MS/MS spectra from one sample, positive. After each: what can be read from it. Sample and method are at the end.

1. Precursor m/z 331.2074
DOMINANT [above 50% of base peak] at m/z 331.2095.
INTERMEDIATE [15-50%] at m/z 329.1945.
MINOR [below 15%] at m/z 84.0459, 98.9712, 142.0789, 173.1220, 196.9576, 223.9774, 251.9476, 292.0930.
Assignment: Unassigned. Eluted at 190 s.

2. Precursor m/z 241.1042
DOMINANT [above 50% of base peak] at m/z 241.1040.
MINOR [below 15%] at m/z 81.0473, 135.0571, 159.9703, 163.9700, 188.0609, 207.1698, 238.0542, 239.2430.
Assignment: Ion formula C10H18NaO5+; adduct and structure open. This ion alone may not settle the call. Eluted at 170 s.

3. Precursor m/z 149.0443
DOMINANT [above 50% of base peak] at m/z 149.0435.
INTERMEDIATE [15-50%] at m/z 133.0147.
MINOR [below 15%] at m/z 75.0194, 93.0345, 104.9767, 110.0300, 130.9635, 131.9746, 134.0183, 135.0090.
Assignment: Best ion formula, uncertain: C4H6N4NaO+. This scan alone may not settle the call. Eluted at 145 s.

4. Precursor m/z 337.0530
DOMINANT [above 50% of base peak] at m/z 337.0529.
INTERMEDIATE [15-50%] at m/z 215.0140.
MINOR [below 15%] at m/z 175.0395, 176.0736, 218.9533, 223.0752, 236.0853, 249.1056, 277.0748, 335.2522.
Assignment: Ion formula C13H14NaO9+; adduct and structure open. This ion alone may not settle the call. Eluted at 98 s.

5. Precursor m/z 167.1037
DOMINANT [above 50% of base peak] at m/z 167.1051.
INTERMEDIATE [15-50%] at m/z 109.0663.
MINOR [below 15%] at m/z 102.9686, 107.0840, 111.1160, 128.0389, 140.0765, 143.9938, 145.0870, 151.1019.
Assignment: Best ion formula, uncertain: C8H16NaO2+. This ion alone may not settle the call. Eluted at 107 s.

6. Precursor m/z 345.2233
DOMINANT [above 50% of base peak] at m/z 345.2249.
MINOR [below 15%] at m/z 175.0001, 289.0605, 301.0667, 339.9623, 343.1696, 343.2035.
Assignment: Ion formula C16H34NaO6+; adduct and structure open. This ion alone may not settle the call. Eluted at 225 s.

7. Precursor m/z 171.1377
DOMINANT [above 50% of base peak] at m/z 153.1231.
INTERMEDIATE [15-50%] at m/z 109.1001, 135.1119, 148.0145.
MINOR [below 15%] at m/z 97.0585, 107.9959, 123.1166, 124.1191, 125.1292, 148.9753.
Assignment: C10H19O2+; most likely C10H18O2 as [M+H]+. No structure assigned. Much of the strong signal is not assigned to this ion. Eluted at 188 s.

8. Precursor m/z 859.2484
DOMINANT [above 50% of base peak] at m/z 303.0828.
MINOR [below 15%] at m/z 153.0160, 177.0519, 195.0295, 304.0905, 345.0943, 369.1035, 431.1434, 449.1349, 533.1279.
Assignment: Best ion formula, uncertain: C37H47O23+. Eluted at 147 s.

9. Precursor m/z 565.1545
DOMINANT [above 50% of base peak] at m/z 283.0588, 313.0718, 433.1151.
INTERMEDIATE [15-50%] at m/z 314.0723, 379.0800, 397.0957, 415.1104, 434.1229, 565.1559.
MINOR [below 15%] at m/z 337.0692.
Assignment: [M+H]+ of C26H28O14; a weak lead is O=c1cc(-c2ccc(O)cc2)oc2c(C3OC(CO)C(O)C(O)C3OC3OC(CO)C(O)C3O)c(O)cc(O)c12 or something close to it. Estimated probability 0.52. Eluted at 136 s.
Ranked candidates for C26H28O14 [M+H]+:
- Isovitexin 2''-O-arabinoside, O=c1cc(-c2ccc(O)cc2)oc2cc(O)c(C3OC(CO)C(O)C(O)C3OC3OCC(O)C(O)C3O)c(O)c12: 0.10
- O=c1cc(-c2ccc(O)cc2)oc2c(C3OC(CO)C(O)C(O)C3OC3OCC(O)C(O)C3O)c(O)cc(O)c12: 0.06
- O=c1cc(-c2ccc(O)cc2)oc2c(C3OC(CO)C(O)C(O)C3OC3OC(CO)C(O)C3O)c(O)cc(O)c12: 0.04
- something else: 0.80
Annotated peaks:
- 283.0588 = C16H11O5+
- 313.0718 = C17H13O6+
- 337.0692 = C19H13O6+
- 397.0957 = C14H21O13+ loss of C12H8O
- 415.1104 = C14H23O14+ loss of C12H6
- 433.1151 = C21H21O10+ loss of C5H8O4
- 565.1559 = precursor

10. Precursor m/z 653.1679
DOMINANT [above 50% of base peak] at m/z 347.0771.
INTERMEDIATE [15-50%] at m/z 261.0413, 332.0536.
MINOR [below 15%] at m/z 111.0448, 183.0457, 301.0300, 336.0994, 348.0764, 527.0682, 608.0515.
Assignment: Best ion formula, uncertain: C29H33O17+. Estimated probability 0.71. Eluted at 177 s.
Annotated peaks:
- 111.0448 = C6H7O2+
- 347.0771 = C17H15O8+
- 527.0682 = C21H19O16+ loss of C8H14O

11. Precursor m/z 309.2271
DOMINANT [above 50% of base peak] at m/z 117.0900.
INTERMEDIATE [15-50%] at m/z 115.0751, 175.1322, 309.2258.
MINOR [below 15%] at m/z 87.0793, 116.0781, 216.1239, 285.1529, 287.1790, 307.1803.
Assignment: C15H33O6+; most likely C15H32O6 as [M+H]+. No structure assigned. Estimated probability 0.79. Eluted at 180 s.
Ranked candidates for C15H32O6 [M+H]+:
- PPG (5), CC(O)COC(C)COC(C)COC(C)COC(C)CO: 0.22
- CC(O)COC(C)COCC(C)OCC(C)OCC(C)O: 0.06
- something else: 0.72
Annotated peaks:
- 87.0793 = C5H11O+
- 115.0751 = C6H11O2+ loss of C9H22O4
- 117.0900 = C6H13O2+ loss of C9H20O4
- 175.1322 = C9H19O3+ loss of C6H14O3
- 309.2258 = precursor

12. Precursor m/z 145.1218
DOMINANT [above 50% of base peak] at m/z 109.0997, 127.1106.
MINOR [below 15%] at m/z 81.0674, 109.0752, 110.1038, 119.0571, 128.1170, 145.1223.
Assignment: C8H17O2+; most likely C8H16O2 as [M+H]+. No structure assigned. Estimated probability 0.86. Eluted at 122 s.
Ranked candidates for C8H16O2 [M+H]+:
- Tetrahydro-2,5-dimethyl-2H-pyranmethanol, CC1CCC(C)(CO)OC1: 0.13
- something else: 0.87
Annotated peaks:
- 109.0997 = C8H13+ loss of 2 H2O
- 127.1106 = C8H15O+ loss of H2O
- 145.1223 = precursor

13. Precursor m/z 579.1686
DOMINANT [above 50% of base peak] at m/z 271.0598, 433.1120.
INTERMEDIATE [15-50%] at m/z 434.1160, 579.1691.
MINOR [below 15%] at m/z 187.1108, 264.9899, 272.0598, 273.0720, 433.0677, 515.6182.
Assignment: [M+H]+ of C27H30O14; a weak lead is Isorhoifolin, CC1OC(OCC2OC(Oc3cc(O)c4c(=O)cc(-c5ccc(O)cc5)oc4c3)C(O)C(O)C2O)C(O)C(O)C1O or something close to it. Estimated probability 0.66. Eluted at 158 s.
Ranked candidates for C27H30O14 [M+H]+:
- Isorhoifolin, CC1OC(OCC2OC(Oc3cc(O)c4c(=O)cc(-c5ccc(O)cc5)oc4c3)C(O)C(O)C2O)C(O)C(O)C1O: 0.66
- something else: 0.34
Annotated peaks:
- 271.0598 = C15H11O5+
- 433.1120 = C21H21O10+ loss of C6H10O4
- 579.1691 = precursor

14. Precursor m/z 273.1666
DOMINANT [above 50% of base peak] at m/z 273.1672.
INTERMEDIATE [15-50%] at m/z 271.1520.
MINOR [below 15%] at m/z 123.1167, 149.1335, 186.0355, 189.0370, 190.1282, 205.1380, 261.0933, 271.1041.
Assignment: Ion formula C12H26NaO5+; adduct and structure open. This ion alone may not settle the call. Eluted at 139 s.

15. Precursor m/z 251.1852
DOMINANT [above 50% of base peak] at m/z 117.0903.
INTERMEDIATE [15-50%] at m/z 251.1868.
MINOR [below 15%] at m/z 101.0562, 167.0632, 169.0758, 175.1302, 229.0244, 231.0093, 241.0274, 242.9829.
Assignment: Best ion formula, uncertain: C12H27O5+. Estimated probability 0.59. Eluted at 144 s.
Annotated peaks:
- 117.0903 = C6H13O2+ loss of C6H14O3
- 251.1868 = precursor

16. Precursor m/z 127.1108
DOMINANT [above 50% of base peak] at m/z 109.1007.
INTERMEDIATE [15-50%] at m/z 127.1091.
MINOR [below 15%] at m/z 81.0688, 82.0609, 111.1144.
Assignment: C8H15O+; most likely C8H14O as [M+H]+. No structure assigned. Estimated probability 0.81. Eluted at 109 s.
Annotated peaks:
- 81.0688 = C6H9+ loss of C2H6O
- 109.1007 = C8H13+ loss of H2O

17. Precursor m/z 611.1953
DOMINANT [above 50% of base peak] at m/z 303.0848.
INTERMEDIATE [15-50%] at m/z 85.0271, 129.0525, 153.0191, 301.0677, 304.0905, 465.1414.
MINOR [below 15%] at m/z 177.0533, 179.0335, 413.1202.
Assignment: [M+H]+ of C28H34O15; a weak lead is Hesperidin, COc1ccc(C2CC(=O)c3c(O)cc(OC4OC(COC5OC(C)C(O)C(O)C5O)C(O)C(O)C4O)cc3O2)cc1O or something close to it. Class: Flavonoids. Estimated probability 0.65. Eluted at 160 s.
Ranked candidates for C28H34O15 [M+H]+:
- Hesperidin, COc1ccc(C2CC(=O)c3c(O)cc(OC4OC(COC5OC(C)C(O)C(O)C5O)C(O)C(O)C4O)cc3O2)cc1O: 0.65
- Clematin, COc1cc(C2CC(=O)c3c(O)cc(OC4OC(COC5OC(C)C(O)C(O)C5O)C(O)C(O)C4O)cc3O2)ccc1O: 0.04
- Neohesperidin, COc1ccc(C2CC(=O)c3c(O)cc(OC4OC(CO)C(O)C(O)C4OC4OC(C)C(O)C(O)C4O)cc3O2)cc1O: 0.04
- COc1ccc(C=CC(=O)c2c(O)cc(OC3OC(CO)C(O)C(O)C3OC3OC(C)C(O)C(O)C3O)cc2O)cc1O: 0.03
- something else: 0.24
Annotated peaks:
- 85.0271 = C4H5O2+
- 153.0191 = C7H5O4+
- 177.0533 = C10H9O3+
- 179.0335 = C9H7O4+
- 301.0677 = C16H13O6+
- 303.0848 = C16H15O6+
- 413.1202 = C22H21O8+ loss of C6H14O7
- 465.1414 = C22H25O11+ loss of C6H10O4

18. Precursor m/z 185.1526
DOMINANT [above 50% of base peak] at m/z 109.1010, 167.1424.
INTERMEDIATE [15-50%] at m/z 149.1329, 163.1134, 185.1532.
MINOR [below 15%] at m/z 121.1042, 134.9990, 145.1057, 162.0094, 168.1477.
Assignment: Mass differences fit H2O to 167.1424. Ranked ion formulas (unconfirmed): C11H21O2+, score 0.86. Assuming C11H21O2+: fragments: 167.1424 C11H19O+, 149.1329 C11H17+, 109.1010 C8H13+. Eluted at 232 s.

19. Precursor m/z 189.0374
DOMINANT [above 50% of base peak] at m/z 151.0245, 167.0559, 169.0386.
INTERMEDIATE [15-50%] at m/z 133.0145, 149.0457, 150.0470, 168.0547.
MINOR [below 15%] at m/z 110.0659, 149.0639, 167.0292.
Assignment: Likely siloxane background ion. Estimated probability 0.95. Eluted at 144 s.

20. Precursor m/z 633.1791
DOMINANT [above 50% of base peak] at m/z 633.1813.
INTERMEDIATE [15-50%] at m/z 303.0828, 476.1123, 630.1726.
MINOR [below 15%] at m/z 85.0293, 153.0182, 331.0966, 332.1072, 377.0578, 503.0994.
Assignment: Likely COc1cc(C2CC(=O)c3c(O)cc(OC4OC(CO)C(O)C(O)C4OC4OC(C)C(O)C(O)C4O)cc3O2)ccc1O or a close isomer (C28H34O15, [M+Na]+). Estimated probability 0.78. Eluted at 167 s.
Ranked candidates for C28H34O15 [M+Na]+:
- Hesperidin, COc1ccc(C2CC(=O)c3c(O)cc(OC4OC(COC5OC(C)C(O)C(O)C5O)C(O)C(O)C4O)cc3O2)cc1O: 0.30
- Neohesperidin, COc1ccc(C2CC(=O)c3c(O)cc(OC4OC(CO)C(O)C(O)C4OC4OC(C)C(O)C(O)C4O)cc3O2)cc1O: 0.09
- Clematin, COc1cc(C2CC(=O)c3c(O)cc(OC4OC(COC5OC(C)C(O)C(O)C5O)C(O)C(O)C4O)cc3O2)ccc1O: 0.07
- COc1cc(C2CC(=O)c3c(O)cc(OC4OC(CO)C(O)C(O)C4OC4OC(C)C(O)C(O)C4O)cc3O2)ccc1O: 0.05
- COc1ccc(C=CC(=O)c2c(O)cc(OC3OC(CO)C(O)C(O)C3OC3OC(C)C(O)C(O)C3O)cc2O)cc1O: 0.04
- something else: 0.45
Annotated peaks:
- 85.0293 = C4H5O2+
- 153.0182 = C7H5O4+
- 303.0828 = C14H16NaO6+
- 377.0578 = C10H17O15+
- 633.1813 = precursor

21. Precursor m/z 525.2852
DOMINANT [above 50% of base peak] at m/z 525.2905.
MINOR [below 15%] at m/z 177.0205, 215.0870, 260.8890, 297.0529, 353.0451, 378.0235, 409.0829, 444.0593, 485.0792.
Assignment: Best ion formula, uncertain: C22H46NaO12+. This ion alone may not settle the call. Eluted at 138 s.

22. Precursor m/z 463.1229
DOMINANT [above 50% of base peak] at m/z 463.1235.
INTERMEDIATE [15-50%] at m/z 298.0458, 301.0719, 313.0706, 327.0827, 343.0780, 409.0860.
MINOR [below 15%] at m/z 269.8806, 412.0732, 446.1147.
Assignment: Ion formula C22H23O11+; adduct and structure open. Eluted at 150 s.

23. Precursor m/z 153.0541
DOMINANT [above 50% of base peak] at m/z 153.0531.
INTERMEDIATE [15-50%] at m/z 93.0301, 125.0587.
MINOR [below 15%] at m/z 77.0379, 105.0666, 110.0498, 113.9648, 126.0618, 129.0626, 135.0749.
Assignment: C8H9O3+; most likely C8H8O3 as [M+H]+. No structure assigned. Eluted at 117 s.

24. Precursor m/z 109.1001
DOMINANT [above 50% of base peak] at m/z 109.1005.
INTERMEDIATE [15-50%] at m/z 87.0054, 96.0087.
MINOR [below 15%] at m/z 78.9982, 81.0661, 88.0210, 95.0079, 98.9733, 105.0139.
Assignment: Best ion formula, uncertain: C8H13+. This scan alone may not settle the call. Eluted at 118 s.

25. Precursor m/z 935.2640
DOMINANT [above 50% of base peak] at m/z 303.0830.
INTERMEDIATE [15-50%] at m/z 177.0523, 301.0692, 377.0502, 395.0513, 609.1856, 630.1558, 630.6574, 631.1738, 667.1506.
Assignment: Best ion formula, uncertain: C39H51O26+. Estimated probability 0.83. Eluted at 167 s.
Annotated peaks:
- 301.0692 = C16H13O6+
- 303.0830 = C16H15O6+
- 377.0502 = C17H13O10+
- 609.1856 = C21H37O20+
- 631.1738 = C23H35O20+

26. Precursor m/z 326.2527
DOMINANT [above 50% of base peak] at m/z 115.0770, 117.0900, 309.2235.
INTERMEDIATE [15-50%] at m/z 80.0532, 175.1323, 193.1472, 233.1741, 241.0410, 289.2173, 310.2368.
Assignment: Best ion formula, uncertain: C15H36NO6+. Eluted at 182 s.

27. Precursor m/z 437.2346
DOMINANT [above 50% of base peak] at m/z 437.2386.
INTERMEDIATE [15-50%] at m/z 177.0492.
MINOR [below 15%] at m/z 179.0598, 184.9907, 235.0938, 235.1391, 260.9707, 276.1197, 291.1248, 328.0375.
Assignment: Ion formula C18H38NaO10+; adduct and structure open. This ion alone may not settle the call. Eluted at 118 s.

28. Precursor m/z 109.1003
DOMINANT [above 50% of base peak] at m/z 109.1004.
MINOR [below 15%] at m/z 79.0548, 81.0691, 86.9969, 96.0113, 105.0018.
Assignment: Best ion formula, uncertain: C8H13+. This ion alone may not settle the call. Eluted at 218 s.

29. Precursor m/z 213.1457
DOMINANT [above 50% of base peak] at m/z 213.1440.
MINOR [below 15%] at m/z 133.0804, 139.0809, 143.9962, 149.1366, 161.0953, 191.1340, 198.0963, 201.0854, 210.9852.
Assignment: Best ion formula, uncertain: C10H22NaO3+. This ion alone may not settle the call. Eluted at 221 s.

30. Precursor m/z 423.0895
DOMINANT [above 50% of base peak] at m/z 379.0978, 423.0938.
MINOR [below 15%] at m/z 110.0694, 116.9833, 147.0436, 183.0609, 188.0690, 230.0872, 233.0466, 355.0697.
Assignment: Mass differences fit CO2 to 379.0978. Eluted at 149 s.

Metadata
Organism: Citrus sinensis
Mass spectrometer: maXis 4G
This injection: strain: Valencia orange; material: leaf; extract: ethanol
Data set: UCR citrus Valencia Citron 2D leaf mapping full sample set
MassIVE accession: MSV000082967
